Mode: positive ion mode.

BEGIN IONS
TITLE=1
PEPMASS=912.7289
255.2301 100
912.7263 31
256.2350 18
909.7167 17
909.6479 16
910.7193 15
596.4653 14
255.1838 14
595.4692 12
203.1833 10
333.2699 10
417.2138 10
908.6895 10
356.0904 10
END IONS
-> Formula: undetermined. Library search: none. RT 11.9 min.

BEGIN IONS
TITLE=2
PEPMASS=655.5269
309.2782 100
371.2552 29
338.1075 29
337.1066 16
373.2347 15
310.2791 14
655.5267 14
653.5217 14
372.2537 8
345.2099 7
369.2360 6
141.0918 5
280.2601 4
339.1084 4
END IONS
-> Ion formula probably C42H71O5+. This scan alone may not settle the call. (p = 0.87). RT 11.9 min.
Peak formulas, by exact mass: 309.2782 C20H37O2+; 371.2552 C24H35O3+; 373.2347 C23H33O4+

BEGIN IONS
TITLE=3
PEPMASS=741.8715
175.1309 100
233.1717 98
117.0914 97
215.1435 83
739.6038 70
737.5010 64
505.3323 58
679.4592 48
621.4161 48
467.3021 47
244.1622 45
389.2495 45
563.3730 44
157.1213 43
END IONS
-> By mass alone: 117.0914 C6H13O2+. Formula: undetermined. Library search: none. RT 12.0 min.

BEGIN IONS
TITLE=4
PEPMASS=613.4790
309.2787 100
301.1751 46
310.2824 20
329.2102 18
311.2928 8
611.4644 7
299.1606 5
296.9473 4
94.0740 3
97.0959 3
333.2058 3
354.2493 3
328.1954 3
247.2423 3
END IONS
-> Ion formula probably C39H65O5+. This scan alone may not settle the call. (p = 0.71). RT 12.0 min.
Peak formulas, by exact mass: 309.2787 C20H37O2+; 311.2928 C20H39O2+; 329.2102 C21H29O3+

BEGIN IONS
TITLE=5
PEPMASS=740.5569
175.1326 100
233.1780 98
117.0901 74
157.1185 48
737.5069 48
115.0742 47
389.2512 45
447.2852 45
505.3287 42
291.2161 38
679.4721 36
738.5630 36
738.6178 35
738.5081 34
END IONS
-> Ion formula probably C42H79NO7P+. RT 12.0 min.

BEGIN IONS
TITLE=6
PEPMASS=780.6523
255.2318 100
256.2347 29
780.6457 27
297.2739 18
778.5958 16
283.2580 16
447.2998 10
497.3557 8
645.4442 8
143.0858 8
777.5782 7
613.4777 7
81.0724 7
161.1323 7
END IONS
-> By mass alone: 161.1323 C12H17+, 143.0858 C11H11+. Formula: undetermined. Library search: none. RT 12.0 min.

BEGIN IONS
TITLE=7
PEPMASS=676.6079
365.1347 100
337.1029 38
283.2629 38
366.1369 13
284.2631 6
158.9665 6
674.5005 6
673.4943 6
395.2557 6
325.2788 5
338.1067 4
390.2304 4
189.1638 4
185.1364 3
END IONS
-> Ion formula probably C39H82NO7+. RT 12.0 min.

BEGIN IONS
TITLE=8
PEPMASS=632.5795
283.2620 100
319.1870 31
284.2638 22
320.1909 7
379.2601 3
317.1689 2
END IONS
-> [M+NH4]+ of C37H74O6; a weak lead is CCCCCCCCCCCCCCCC(=O)OCCOCCOCCOCCOCCCCCCCCCCCCC or something close to it. Class: Fatty Acyls. (p = 0.52). RT 12.1 min.
Peak formulas, by exact mass: 283.2620 C18H35O2+
Ranked candidates for C37H74O6 [M+NH4]+: 39% CCCCCCCCCCCCCCCC(=O)OCCOCCOCCOCCOCCCCCCCCCCCCC; 61% other

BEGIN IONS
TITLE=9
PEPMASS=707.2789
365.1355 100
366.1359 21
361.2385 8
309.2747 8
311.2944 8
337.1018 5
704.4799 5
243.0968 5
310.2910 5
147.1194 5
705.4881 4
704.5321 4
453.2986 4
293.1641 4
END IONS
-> Ion formula probably C40H44NaO10+. This scan alone may not settle the call. (p = 0.68). RT 12.2 min.

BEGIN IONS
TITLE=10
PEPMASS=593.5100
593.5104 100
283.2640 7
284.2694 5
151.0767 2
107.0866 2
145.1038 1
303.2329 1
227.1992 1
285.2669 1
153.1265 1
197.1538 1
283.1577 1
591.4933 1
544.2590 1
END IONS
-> Ion formula probably C35H70NaO5+. Another ion of the same compound would help confirm this. RT 12.2 min.

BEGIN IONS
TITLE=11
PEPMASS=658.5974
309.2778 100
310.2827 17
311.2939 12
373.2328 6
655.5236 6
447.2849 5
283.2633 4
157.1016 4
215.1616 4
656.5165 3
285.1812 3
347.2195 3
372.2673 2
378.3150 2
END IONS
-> Ion formula probably C39H80NO6+. (p = 0.59). RT 12.2 min.
Peak formulas, by exact mass: 309.2778 C20H37O2+; 311.2939 C20H39O2+
Ranked candidates for C39H76O6 [M+NH4]+: 15% CCCCCCCCC=CCCCCCCCC(=O)OCCOCCOCCOCCOCCCCCCCCCCCCC (in silico); 85% other

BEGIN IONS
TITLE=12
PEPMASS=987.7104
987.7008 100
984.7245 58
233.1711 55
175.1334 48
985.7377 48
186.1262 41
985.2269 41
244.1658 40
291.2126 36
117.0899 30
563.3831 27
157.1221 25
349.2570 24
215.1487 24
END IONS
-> By mass alone: 157.1221 C9H17O2+. Formula: undetermined. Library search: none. RT 12.2 min.

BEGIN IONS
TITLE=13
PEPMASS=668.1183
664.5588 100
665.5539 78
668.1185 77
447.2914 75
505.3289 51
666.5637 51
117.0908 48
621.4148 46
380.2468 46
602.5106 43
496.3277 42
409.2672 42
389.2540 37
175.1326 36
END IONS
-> By mass alone: 117.0908 C6H13O2+. Formula: undetermined. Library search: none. RT 12.2 min.

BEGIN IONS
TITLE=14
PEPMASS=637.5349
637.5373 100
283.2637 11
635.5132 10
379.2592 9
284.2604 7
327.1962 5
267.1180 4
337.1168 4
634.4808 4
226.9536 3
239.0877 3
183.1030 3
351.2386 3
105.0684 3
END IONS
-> Ion formula probably C39H73O6+. This scan alone may not settle the call. RT 12.3 min.

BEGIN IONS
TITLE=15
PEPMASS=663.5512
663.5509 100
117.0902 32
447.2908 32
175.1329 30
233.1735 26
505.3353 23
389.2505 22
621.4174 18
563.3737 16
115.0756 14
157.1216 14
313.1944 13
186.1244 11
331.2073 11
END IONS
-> Ion formula probably C41H75O6+. This scan alone may not settle the call. RT 12.3 min.

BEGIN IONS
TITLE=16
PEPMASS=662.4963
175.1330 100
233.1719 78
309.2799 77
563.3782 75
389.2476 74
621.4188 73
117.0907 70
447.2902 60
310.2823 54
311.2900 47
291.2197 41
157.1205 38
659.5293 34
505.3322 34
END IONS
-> By mass alone: 117.0907 C6H13O2+. Formula: undetermined. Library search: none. RT 12.3 min.

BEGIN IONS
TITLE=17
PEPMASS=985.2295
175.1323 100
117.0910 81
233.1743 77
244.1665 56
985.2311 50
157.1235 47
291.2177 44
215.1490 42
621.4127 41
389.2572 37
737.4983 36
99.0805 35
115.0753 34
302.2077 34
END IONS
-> By mass alone: 117.0910 C6H13O2+, 115.0753 C6H11O2+, 99.0805 C6H11O+. Formula: undetermined. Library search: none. RT 12.3 min.

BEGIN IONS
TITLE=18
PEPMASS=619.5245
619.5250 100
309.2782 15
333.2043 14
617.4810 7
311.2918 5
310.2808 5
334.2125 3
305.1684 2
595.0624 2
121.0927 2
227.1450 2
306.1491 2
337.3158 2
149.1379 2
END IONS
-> Ion formula probably C39H71O5+. This scan alone may not settle the call. RT 12.3 min.

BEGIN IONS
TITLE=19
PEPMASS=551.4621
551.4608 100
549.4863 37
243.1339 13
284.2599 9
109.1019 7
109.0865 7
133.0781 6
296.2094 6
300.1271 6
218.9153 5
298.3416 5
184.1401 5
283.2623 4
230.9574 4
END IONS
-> The ion is C32H64NaO5+. Another ion of the same compound would help confirm this. RT 12.4 min.

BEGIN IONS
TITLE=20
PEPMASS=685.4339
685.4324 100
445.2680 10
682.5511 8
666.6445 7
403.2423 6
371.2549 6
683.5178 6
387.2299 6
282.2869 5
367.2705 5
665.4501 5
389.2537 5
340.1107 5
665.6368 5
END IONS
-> The ion is C42H63NaO4P+. Another ion of the same compound would help confirm this. RT 12.5 min.

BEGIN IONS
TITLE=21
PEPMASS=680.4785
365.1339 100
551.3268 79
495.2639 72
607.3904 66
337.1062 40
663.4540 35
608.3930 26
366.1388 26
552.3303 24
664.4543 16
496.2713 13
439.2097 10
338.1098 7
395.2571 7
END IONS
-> Ion formula probably C42H67NO4P+. Class: Organic phosphoric acids and derivatives. This scan alone may not settle the call. (p = 0.84). RT 12.6 min.
Peak formulas, by exact mass: 495.2639 C30H40O4P+; 496.2713 C30H41O4P+•; 551.3268 C34H48O4P+; 607.3904 C38H56O4P+ (loss of C4H11N); 663.4540 C42H64O4P+ (loss of NH3)

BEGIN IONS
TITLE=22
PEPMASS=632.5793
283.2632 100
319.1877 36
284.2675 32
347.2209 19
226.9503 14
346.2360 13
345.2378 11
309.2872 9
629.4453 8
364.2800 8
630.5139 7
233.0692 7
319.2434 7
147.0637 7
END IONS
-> The ion is C37H78NO6+. This scan alone may not settle the call. RT 12.6 min.

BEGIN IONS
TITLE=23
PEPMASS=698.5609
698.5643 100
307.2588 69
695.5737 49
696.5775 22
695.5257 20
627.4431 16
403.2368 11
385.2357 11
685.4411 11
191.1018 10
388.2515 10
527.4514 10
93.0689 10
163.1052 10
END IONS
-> By mass alone: 93.0689 C7H9+. Formula: undetermined. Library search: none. RT 12.7 min.

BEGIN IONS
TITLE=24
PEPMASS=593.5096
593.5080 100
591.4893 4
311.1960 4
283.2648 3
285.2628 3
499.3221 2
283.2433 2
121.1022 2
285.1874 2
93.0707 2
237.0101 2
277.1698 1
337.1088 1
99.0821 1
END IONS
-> Ion formula probably C35H70NaO5+. Another ion of the same compound would help confirm this. RT 12.7 min.

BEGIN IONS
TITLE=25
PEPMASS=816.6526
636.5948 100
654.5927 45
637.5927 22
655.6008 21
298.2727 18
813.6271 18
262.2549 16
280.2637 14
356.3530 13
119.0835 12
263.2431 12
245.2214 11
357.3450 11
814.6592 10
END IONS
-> Ion formula probably C46H90NO10+. RT 12.8 min.

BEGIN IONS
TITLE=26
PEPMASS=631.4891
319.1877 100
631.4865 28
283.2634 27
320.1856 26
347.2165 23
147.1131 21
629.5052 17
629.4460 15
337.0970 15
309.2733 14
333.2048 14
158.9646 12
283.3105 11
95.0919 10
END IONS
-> Ion formula probably C37H68NaO6+. Another ion of the same compound would help confirm this. (p = 0.73). RT 12.8 min.
Peak formulas, by exact mass: 283.2634 C18H35O2+; 319.1877 C17H28NaO4+; 333.2048 C20H29O4+; 347.2165 C19H32NaO4+; 631.4865 C37H68NaO6+ (precursor)

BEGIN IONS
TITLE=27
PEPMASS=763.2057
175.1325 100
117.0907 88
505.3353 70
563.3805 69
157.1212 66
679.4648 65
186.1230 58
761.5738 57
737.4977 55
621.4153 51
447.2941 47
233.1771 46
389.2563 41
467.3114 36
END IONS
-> By mass alone: 117.0907 C6H13O2+. Formula: undetermined. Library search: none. RT 12.8 min.

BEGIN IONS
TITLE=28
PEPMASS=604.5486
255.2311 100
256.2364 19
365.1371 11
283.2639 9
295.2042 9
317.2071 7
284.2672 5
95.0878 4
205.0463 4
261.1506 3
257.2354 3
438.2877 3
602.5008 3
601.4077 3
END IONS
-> Ion formula probably C35H74NO6+. (p = 0.66). RT 12.8 min.
Peak formulas, by exact mass: 255.2311 C16H31O2+
Ranked candidates for C35H70O6 [M+NH4]+: 17% CCCCCCCCCCCCCOCCOCCOCCOCCOC(=O)CCCCCCCCCCCCC (in silico); 83% other

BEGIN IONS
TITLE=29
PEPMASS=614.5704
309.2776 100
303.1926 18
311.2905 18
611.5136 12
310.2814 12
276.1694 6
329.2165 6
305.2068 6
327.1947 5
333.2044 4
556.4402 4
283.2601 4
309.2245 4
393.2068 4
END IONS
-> Likely formula C37H72O5 ([M+NH4]+, ion C37H76NO5+). This scan alone may not settle the call. (p = 0.91). RT 12.8 min.
Peak formulas, by exact mass: 309.2776 C20H37O2+

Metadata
Sample origin: Homo sapiens
Instrument: maXis
Study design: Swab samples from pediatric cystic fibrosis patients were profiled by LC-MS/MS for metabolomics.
Clinical group: pediatric cystic fibrosis
Method: maXis LC-MS/MS
Study: Pediatric CF samples
Repository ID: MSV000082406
